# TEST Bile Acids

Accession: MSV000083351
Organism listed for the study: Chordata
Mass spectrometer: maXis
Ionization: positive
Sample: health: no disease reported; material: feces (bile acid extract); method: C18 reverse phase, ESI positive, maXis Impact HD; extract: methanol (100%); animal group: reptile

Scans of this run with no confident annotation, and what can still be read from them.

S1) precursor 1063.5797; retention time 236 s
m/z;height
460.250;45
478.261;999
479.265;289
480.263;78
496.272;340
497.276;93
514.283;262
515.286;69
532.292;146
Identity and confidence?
C52H91N2O16S2+; most likely C26H45NO8S as [2M+H]+. No structure assigned. Another ion of the same compound would help confirm this.
Fragment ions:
480.263 C22H42NO8S+
460.250 C26H38NO4S+

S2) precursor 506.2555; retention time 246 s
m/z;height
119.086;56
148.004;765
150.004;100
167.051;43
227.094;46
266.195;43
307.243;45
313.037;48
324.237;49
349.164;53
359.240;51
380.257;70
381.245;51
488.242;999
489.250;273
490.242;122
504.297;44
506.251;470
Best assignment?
Ion formula probably C25H41NNaO6S+.
Fragment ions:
506.251 precursor
489.250 C25H40NNaO5S+•
488.242 C25H39NNaO5S+ (H2O lost)
381.245 C22H37O3S+
380.257 C23H35NNaO2+
349.164 C19H25O6+
266.195 C16H28NS+
150.004 C3H4NO6+
119.086 C9H11+

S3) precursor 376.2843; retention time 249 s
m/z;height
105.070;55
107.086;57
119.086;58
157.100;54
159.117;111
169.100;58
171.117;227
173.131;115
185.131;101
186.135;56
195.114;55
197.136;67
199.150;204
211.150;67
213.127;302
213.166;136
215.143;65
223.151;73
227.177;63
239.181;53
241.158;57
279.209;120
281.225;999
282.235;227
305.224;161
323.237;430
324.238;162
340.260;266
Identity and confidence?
The ion is C23H38NO3+.

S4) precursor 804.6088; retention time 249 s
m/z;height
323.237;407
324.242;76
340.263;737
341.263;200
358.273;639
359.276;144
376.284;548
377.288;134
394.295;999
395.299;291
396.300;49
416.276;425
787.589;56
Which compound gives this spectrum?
C46H82N3O8+; most likely C23H39NO4 as [2M+NH4]+. No structure assigned. Another ion of the same compound would help confirm this.
Fragment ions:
416.276 C20H38N3O6+
394.295 C23H40NO4+
376.284 C23H38NO3+
358.273 C23H36NO2+
340.263 C23H34NO+
323.237 C23H31O+

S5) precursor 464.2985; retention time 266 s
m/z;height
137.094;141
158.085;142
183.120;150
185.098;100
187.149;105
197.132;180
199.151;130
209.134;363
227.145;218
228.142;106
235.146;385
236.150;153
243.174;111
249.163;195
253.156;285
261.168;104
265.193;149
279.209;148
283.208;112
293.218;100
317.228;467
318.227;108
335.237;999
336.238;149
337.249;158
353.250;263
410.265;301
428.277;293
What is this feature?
Precursor loses 2 H2O to 428.277. Formula: undetermined. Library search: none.

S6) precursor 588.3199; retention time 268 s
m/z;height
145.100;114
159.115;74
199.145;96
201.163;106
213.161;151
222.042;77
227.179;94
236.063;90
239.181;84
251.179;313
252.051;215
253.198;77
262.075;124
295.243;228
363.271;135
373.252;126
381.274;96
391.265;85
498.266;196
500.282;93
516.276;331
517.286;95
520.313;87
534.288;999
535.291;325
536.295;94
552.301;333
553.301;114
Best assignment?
Ion formula probably C29H50NO9S+. Class: Steroids and steroid derivatives.
Fragment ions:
552.301 C29H46NO7S+ (2 H2O lost)
534.288 C29H44NO6S+ (3 H2O lost)
516.276 C29H42NO5S+ (H8O4 lost)
498.266 C29H40NO4S+ (H10O5 lost)
391.265 C24H39O2S+
373.252 C27H33O+
363.271 C23H39OS+
262.075 C10H16NO5S+
253.198 C16H29S+
252.051 C11H10NO6+
251.179 C19H23+
227.179 C17H23+
222.042 C7H12NO5S+
201.163 C15H21+

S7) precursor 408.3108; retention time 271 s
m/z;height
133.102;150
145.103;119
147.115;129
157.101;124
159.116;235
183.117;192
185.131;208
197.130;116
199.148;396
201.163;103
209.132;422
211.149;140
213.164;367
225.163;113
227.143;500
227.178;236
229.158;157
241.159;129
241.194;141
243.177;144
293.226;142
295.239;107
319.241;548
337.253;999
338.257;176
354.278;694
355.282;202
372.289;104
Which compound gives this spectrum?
C24H42NO4+; most likely C24H41NO4 as [M+H]+. No structure assigned. Class: Steroids and steroid derivatives.
Structure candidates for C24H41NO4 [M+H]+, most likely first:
CC(CCC(N)=O)C1CCC2C3C(O)CC4CC(O)CCC4(C)C3CC(O)C12C: 0.45
CC(CCC(=O)O)C1CCC2C3C(O)CC4CC(N)CCC4(C)C3CC(O)C12C: 0.05
something else: 0.50
Fragment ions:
372.289 C24H38NO2+ (2 H2O lost)
354.278 C24H36NO+ (3 H2O lost)
337.253 C24H33O+ (H9NO3 lost)
319.241 C24H31+ (H11NO4 lost)
293.226 C22H29+
213.164 C16H21+
211.149 C16H19+
209.132 C16H17+
201.163 C15H21+
199.148 C15H19+
183.117 C14H15+
159.116 C12H15+
157.101 C12H13+

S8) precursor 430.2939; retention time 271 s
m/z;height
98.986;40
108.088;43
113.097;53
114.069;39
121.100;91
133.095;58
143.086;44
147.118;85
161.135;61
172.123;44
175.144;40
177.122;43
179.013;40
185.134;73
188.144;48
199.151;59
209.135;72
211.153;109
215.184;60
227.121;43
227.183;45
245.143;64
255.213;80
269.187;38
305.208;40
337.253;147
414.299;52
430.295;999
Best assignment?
Ion formula probably C26H40NO4+. This scan alone may not settle the call.
